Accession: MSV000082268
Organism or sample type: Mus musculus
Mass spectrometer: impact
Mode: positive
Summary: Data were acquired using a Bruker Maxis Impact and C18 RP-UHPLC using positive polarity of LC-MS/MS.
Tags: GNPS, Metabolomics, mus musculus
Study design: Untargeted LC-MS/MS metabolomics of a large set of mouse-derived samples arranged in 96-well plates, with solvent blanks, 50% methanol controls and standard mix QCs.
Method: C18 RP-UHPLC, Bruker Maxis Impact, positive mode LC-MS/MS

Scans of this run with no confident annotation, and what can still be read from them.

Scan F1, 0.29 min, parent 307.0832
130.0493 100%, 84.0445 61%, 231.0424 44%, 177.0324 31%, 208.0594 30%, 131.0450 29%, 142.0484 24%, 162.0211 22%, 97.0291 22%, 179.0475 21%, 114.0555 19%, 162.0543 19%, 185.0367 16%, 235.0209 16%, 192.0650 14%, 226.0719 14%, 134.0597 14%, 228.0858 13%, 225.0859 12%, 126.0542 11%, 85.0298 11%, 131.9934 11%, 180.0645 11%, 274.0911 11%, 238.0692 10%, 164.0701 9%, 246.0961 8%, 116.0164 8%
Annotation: By mass alone: 114.0555 C5H8NO2+, 97.0291 C5H5O2+, 84.0445 C4H6NO+. Possible markers: 84.0445 (glutamate or glutamine fragment).

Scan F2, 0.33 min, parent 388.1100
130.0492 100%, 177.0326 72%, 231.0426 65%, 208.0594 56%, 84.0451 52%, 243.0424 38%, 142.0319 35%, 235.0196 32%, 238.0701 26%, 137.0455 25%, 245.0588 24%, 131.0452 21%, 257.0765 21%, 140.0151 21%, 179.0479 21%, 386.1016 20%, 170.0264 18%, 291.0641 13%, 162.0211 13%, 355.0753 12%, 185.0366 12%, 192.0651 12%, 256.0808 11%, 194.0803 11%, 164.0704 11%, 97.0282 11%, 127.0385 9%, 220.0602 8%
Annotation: By mass alone: 130.0492 C5H8NO3+, 84.0451 C4H6NO+. Possible markers: 84.0451 (glutamate or glutamine fragment).

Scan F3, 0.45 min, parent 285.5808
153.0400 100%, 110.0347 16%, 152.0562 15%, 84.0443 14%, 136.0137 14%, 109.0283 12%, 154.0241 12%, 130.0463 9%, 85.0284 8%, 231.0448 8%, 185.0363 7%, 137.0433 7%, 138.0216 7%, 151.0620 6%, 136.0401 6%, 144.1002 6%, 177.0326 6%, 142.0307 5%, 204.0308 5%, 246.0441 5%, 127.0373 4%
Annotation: By mass alone: 85.0284 C4H5O2+, 84.0443 C4H6NO+.

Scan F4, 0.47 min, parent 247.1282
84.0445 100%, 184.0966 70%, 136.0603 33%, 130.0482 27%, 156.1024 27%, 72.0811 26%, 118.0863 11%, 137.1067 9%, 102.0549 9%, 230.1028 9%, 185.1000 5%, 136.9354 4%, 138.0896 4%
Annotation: Mass differences fit C5H7NO3 to 118.0863. [M+H]+ of C10H18N2O5; best candidate, uncertain: gamma-glutamylvaline, CC(C)C(NC(=O)CCC(N)C(=O)O)C(=O)O. Estimated probability 0.55.
Structure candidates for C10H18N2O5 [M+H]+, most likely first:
55% gamma-glutamylvaline, CC(C)C(NC(=O)CCC(N)C(=O)O)C(=O)O
4% 2-amino-5-[[(1S)-1-carboxybutyl]amino]-5-oxopentanoic acid, CCCC(NC(=O)CCC(N)C(=O)O)C(=O)O
3% H-glu-val-oh, CC(C)C(NC(=O)C(N)CCC(=O)O)C(=O)O
38% something else

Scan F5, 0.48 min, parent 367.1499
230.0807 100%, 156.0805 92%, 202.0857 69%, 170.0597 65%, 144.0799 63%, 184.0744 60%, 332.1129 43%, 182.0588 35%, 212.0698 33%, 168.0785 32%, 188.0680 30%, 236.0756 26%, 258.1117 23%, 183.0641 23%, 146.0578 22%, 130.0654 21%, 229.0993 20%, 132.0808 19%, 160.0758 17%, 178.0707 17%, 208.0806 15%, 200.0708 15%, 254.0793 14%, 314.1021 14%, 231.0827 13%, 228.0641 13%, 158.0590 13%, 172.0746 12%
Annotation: Mass differences fit H2O + NH3 to 332.1129. By mass alone: 156.0805 C11H10N+, 144.0799 C10H10N+, 130.0654 C9H8N+. Possible markers: 130.0654 (indole methylene). Ranked ion formulas (unconfirmed): C17H23N2O7+ (92% of fragment height). Top candidate: [M+H]+ of C17H22N2O7. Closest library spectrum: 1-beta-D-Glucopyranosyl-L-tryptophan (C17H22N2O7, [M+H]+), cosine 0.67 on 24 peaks; too weak to name it.

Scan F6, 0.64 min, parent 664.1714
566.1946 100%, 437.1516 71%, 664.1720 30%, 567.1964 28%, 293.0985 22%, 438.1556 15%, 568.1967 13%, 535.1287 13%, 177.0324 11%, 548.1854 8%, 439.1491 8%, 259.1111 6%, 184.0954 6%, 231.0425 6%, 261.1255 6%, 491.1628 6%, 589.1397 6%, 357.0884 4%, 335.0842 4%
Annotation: Mass differences fit H3PO4 to 566.1946, C5H7NO3 to 535.1287.

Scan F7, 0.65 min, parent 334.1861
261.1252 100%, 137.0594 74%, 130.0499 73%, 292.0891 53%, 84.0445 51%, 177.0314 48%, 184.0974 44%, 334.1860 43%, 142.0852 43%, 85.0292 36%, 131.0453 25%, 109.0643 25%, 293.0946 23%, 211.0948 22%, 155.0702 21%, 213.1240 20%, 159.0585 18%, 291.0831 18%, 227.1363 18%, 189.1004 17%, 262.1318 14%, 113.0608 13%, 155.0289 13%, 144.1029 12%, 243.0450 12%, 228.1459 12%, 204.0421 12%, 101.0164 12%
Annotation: The ion is C15H28NO7+. A better scan would help confirm this.

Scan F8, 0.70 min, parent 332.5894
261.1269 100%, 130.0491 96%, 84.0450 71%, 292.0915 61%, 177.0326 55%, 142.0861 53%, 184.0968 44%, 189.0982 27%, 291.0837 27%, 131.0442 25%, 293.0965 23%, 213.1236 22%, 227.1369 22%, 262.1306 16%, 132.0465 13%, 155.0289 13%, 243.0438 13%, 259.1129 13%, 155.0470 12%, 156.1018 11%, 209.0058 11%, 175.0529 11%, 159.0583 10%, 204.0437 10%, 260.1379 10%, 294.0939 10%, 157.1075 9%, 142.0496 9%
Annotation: By mass alone: 130.0491 C5H8NO3+, 84.0450 C4H6NO+. Possible markers: 84.0450 (glutamate or glutamine fragment).

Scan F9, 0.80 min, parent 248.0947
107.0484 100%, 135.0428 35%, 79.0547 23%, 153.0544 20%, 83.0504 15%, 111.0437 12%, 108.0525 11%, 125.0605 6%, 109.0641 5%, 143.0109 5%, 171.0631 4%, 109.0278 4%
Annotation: Best ion formula, uncertain: C10H18NO4S+. Estimated probability 0.77.

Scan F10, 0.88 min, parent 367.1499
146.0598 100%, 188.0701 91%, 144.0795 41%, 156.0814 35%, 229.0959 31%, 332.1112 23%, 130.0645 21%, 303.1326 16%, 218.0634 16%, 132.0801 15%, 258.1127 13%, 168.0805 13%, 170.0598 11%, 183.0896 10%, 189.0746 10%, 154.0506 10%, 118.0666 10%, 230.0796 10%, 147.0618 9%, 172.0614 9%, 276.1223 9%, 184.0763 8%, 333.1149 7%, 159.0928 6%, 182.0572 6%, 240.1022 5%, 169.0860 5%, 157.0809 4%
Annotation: Mass differences fit H2O + NH3 to 332.1112, CH2O2 + H2O to 303.1326. Likely 1-beta-D-Glucopyranosyl-L-tryptophan, NC(Cc1cn(C2OC(CO)C(O)C(O)C2O)c2ccccc12)C(=O)O (C17H22N2O7, [M+H]+). Estimated probability 0.71.
Structure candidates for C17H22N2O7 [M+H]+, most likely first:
71% 1-beta-D-Glucopyranosyl-L-tryptophan, NC(Cc1cn(C2OC(CO)C(O)C(O)C2O)c2ccccc12)C(=O)O
9% Tryptophan 2-C-mannoside, NC(Cc1c(C2OC(CO)C(O)C(O)C2O)[nH]c2ccccc12)C(=O)O
20% something else

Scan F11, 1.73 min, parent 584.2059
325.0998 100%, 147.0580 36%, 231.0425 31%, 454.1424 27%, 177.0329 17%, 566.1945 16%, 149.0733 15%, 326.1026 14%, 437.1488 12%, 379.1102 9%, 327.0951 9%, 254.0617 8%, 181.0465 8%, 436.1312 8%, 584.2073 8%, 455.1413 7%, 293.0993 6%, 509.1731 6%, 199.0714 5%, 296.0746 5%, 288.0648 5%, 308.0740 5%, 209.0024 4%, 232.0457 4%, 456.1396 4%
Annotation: Mass differences fit H2O to 566.1945. Best ion formula, uncertain: C21H38N5O10S2+. Estimated probability 0.52.

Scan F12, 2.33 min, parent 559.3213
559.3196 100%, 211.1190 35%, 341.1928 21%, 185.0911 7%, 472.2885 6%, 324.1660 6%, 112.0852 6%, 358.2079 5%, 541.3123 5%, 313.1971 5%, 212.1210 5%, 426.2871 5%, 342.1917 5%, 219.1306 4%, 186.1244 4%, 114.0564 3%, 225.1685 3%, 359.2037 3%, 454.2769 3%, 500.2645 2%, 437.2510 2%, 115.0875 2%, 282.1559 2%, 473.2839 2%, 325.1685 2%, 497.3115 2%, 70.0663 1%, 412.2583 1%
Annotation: C23H43N8O8+; most likely C23H42N8O8 as [M+H]+. No structure assigned. Estimated probability 0.74.

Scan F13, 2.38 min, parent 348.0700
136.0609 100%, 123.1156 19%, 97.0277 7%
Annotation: Likely adenosine 5'-monophosphate, Nc1ncnc2c1ncn2C1OC(COP(=O)(O)O)C(O)C1O (C10H14N5O7P, [M+H]+). Estimated probability 0.77.
Structure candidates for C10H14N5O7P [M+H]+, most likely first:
77% adenosine 5'-monophosphate, Nc1ncnc2c1ncn2C1OC(COP(=O)(O)O)C(O)C1O
5% 2'-Adenylic acid, Nc1ncnc2c1ncn2C1OC(CO)C(O)C1OP(=O)(O)O
4% 3'-AMP, Nc1ncnc2c1ncn2C1OC(CO)C(OP(=O)(O)O)C1O
3% 7-(5-O-phosphono-ribofuranosyl)-7H-purin-2-amine, N=c1nc2ncn(C3OC(COP(=O)(O)O)C(O)C3O)c2c[nH]1
11% something else

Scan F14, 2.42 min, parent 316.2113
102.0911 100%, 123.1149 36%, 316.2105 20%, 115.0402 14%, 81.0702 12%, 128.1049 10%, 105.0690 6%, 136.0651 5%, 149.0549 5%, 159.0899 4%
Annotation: C16H30NO5+; most likely C16H29NO5 as [M+H]+. No structure assigned. Estimated probability 0.89.
Structure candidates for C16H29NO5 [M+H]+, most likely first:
11% COC(=O)CCC(=O)OCCN1C(C)(C)CC(O)CC1(C)C
3% CC1(C)CC(OC(=O)CCCC(=O)O)CC(C)(C)N1CCO (in silico)
3% COC(=O)CCC(=O)OC1CC(C)(C)N(CCO)C(C)(C)C1 (in silico)
83% something else

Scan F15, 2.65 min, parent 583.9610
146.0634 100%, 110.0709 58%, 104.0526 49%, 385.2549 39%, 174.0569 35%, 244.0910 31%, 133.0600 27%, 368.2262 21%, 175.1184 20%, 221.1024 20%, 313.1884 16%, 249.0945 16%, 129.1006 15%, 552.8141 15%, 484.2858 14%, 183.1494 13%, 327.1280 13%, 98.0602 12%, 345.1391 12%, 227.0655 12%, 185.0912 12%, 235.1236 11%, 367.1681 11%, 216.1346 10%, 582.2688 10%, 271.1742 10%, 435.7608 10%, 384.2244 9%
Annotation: By mass alone: 110.0709 C5H8N3+, 98.0602 C5H8NO+. Possible markers: 110.0709 (histidine immonium).

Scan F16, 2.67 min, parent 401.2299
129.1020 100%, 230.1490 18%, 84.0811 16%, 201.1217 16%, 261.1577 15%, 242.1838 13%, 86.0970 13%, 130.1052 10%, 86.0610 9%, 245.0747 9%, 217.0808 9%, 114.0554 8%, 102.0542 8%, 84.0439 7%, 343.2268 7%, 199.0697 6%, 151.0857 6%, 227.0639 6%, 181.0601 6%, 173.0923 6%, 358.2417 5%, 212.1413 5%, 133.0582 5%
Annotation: By mass alone: 114.0554 C5H8NO2+, 86.0970 C5H12N+, 84.0811 C5H10N+. Possible markers: 84.0811 (lysine or pipecolate immonium).

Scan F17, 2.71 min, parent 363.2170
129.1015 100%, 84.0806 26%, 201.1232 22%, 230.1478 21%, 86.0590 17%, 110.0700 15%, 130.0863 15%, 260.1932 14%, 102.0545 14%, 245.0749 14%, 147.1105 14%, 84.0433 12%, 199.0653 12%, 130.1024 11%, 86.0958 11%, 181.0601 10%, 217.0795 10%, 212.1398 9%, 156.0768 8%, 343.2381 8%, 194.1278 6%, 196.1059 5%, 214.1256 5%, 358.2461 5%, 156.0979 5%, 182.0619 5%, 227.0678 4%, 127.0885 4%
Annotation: By mass alone: 130.0863 C6H12NO2+, 102.0545 C4H8NO2+, 84.0806 C5H10N+. Possible markers: 84.0806 (lysine or pipecolate immonium).

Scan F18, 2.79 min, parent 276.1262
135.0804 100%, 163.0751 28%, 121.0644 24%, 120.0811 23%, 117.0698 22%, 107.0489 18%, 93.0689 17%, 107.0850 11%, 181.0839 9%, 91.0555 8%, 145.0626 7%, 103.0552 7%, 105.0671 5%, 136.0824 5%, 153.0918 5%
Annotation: Best ion formula, uncertain: C12H22NO4S+. Estimated probability 0.66.

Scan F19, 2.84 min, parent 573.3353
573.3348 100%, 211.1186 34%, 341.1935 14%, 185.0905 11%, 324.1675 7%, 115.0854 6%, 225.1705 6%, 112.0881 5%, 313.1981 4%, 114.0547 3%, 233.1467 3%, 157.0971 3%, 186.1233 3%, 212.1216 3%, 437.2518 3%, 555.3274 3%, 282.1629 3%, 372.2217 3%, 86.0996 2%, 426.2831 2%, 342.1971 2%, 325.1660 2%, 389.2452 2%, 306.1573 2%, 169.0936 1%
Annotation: C24H45N8O8+; most likely C24H44N8O8 as [M+H]+. No structure assigned. Estimated probability 0.74.
